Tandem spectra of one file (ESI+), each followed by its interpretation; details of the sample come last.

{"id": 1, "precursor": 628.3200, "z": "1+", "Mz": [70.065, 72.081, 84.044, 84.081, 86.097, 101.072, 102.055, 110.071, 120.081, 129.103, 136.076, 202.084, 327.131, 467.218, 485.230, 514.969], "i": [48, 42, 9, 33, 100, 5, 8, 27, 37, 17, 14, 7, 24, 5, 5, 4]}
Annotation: Low-mass fragments fit 136.076 C8H10NO+, 129.103 C6H13N2O+, 120.081 C8H10N+, 110.071 C5H8N3+, 86.097 C5H12N+, 84.081 C5H10N+, 72.081 C4H10N+, 70.065 C4H8N+. Often a marker: 120.081 (phenylalanine immonium), 110.071 (histidine immonium), 86.097 (leucine or isoleucine immonium); isomers are possible. No formula scored well. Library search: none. RT = 252 s

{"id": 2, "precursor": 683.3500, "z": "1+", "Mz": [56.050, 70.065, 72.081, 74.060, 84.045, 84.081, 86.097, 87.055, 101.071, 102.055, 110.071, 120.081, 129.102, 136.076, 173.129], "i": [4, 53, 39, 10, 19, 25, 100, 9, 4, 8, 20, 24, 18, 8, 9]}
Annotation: Low-mass fragments fit 129.102 C6H13N2O+, 120.081 C8H10N+, 110.071 C5H8N3+, 86.097 C5H12N+, 84.081 C5H10N+, 84.045 C4H6NO+, 72.081 C4H10N+, 70.065 C4H8N+. Often a marker: 120.081 (phenylalanine immonium), 110.071 (histidine immonium), 84.081 (lysine or pipecolate immonium); isomers are possible. No formula scored well. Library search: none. RT = 256 s

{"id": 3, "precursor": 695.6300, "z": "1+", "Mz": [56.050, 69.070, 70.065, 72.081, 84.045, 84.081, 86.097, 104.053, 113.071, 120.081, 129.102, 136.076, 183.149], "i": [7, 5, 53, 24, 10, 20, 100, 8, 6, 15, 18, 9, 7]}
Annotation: Formula candidates: C42H83N2O5+ (score 0.73, explains 93%). Assuming C42H83N2O5+: main product ions: 86.097 C5H12N+, 70.065 C4H8N+. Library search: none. RT = 282 s

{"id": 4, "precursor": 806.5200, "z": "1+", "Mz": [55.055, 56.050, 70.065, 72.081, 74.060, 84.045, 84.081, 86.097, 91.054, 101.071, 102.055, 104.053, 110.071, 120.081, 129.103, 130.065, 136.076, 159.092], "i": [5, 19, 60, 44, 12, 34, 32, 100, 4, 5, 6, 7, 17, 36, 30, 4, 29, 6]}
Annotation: Low-mass fragments fit 136.076 C8H10NO+, 129.103 C6H13N2O+, 120.081 C8H10N+, 86.097 C5H12N+, 84.081 C5H10N+, 84.045 C4H6NO+, 72.081 C4H10N+, 70.065 C4H8N+. Often a marker: 136.076 (tyrosine immonium), 120.081 (phenylalanine immonium), 86.097 (leucine or isoleucine immonium); isomers are possible. No formula scored well. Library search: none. RT = 304 s

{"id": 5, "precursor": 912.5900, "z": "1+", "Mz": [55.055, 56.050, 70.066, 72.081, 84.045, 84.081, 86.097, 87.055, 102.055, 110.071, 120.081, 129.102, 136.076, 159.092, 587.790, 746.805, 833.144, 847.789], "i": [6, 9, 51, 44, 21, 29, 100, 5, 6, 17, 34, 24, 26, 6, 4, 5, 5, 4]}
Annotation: Low-mass fragments fit 136.076 C8H10NO+, 129.102 C6H13N2O+, 120.081 C8H10N+, 86.097 C5H12N+, 84.081 C5H10N+, 84.045 C4H6NO+, 72.081 C4H10N+, 70.066 C4H8N+. Often a marker: 136.076 (tyrosine immonium), 120.081 (phenylalanine immonium), 86.097 (leucine or isoleucine immonium); isomers are possible. No formula scored well. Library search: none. RT = 319 s

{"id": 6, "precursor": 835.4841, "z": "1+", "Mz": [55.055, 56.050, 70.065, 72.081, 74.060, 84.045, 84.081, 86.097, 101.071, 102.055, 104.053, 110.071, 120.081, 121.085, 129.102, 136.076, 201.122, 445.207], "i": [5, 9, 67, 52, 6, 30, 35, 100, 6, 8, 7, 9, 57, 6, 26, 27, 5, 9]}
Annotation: Low-mass fragments fit 136.076 C8H10NO+, 129.102 C6H13N2O+, 120.081 C8H10N+, 86.097 C5H12N+, 84.081 C5H10N+, 84.045 C4H6NO+, 72.081 C4H10N+, 70.065 C4H8N+. Often a marker: 136.076 (tyrosine immonium), 120.081 (phenylalanine immonium), 86.097 (leucine or isoleucine immonium); isomers are possible. No formula scored well. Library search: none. RT = 323 s

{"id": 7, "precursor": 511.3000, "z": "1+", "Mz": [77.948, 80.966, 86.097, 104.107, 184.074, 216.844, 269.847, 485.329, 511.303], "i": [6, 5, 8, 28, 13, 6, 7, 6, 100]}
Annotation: Low-mass fragments fit 104.107 C5H14NO+, 86.097 C5H12N+. Often a marker: 104.107 (choline); isomers are possible. No formula scored well. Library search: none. RT = 332 s

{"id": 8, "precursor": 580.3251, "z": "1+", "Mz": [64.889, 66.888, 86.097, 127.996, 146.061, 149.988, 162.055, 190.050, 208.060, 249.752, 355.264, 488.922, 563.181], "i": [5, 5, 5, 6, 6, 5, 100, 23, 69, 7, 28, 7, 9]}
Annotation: Low-mass fragments fit 86.097 C5H12N+. Formula candidates: C34H46NO7+ (score 0.10, explains 65%). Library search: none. RT = 335 s

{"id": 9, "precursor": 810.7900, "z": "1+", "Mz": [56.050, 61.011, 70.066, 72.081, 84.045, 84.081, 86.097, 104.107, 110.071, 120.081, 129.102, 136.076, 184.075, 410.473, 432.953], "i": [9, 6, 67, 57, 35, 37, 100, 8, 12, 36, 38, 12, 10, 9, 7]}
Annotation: Low-mass fragments fit 129.102 C6H13N2O+, 120.081 C8H10N+, 110.071 C5H8N3+, 86.097 C5H12N+, 84.081 C5H10N+, 84.045 C4H6NO+, 72.081 C4H10N+, 70.066 C4H8N+. Often a marker: 120.081 (phenylalanine immonium), 84.081 (lysine or pipecolate immonium), 84.045 (glutamate or glutamine fragment); isomers are possible. No formula scored well. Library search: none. RT = 336 s

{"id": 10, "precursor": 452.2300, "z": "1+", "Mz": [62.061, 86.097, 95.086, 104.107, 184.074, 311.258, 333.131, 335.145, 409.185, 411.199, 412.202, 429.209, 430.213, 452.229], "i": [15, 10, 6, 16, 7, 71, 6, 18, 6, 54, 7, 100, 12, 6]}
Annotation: Low-mass fragments fit 104.107 C5H14NO+, 95.086 C7H11+, 86.097 C5H12N+, 62.061 C2H8NO+. Often a marker: 104.107 (choline); isomers are possible. No formula scored well. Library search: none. RT = 343 s

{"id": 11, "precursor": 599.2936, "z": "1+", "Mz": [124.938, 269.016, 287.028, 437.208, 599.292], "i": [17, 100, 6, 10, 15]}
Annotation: Formula candidates: C30H44N2NaO9+ (score 0.31, explains 63%). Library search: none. RT = 449 s

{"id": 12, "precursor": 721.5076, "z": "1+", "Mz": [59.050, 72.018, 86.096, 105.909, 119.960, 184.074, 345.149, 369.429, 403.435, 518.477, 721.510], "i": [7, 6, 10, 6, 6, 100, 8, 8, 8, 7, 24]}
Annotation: Low-mass fragments fit 86.096 C5H12N+, 59.050 C3H7O+. No formula scored well. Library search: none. RT = 457 s

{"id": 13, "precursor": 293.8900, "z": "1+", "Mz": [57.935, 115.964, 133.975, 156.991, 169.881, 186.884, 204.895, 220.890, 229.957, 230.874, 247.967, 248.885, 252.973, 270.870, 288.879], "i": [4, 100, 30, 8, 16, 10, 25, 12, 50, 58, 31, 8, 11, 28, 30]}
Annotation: Likely inorganic or metal-containing ion. Confidence 0.80. RT = 711 s

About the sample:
Source: Mus musculus
MS platform: Q Exactive
Study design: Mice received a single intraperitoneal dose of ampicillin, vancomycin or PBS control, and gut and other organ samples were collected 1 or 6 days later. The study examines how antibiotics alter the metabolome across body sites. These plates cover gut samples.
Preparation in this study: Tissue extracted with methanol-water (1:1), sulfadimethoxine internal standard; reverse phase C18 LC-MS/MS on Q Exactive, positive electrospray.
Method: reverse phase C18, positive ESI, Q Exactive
Material: caecum
Extract: methanol-water (1:1)
Data set: ABX 3D Mouse Plates 1-16
